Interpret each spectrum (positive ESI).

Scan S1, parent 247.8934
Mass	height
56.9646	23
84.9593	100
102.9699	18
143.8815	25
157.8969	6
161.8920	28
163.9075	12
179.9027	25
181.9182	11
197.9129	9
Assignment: Likely inorganic or metal-containing ion. Observed at 42 s.

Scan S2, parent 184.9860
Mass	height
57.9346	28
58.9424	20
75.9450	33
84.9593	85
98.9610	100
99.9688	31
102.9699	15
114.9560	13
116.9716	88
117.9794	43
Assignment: Likely inorganic or metal-containing ion. Observed at 42 s.

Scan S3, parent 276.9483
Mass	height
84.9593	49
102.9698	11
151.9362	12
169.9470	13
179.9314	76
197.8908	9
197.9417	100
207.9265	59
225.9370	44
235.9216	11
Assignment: Likely inorganic or metal-containing ion. Observed at 42 s.

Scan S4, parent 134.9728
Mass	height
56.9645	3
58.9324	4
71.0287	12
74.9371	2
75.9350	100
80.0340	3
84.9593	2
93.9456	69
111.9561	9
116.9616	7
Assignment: Likely inorganic or metal-containing ion. Observed at 42 s.

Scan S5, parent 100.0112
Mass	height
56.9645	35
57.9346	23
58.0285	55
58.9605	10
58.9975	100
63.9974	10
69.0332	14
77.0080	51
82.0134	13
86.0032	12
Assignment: Unassigned. Observed at 43 s.

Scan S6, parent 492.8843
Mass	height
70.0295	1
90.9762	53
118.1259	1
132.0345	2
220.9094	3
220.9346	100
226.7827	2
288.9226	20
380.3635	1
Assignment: Likely inorganic or metal-containing ion. Observed at 46 s.

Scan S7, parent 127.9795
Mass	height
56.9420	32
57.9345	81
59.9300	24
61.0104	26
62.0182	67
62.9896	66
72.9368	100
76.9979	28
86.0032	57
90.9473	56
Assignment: Unknown. Observed at 53 s.

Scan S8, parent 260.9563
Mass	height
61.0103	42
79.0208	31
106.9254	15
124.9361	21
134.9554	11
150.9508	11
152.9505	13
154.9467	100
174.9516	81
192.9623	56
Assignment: Likely inorganic or metal-containing ion. Observed at 54 s.

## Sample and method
Sample metadata: run type: blank; method: Orbitrap ID-X, LC-MS/MS
Project: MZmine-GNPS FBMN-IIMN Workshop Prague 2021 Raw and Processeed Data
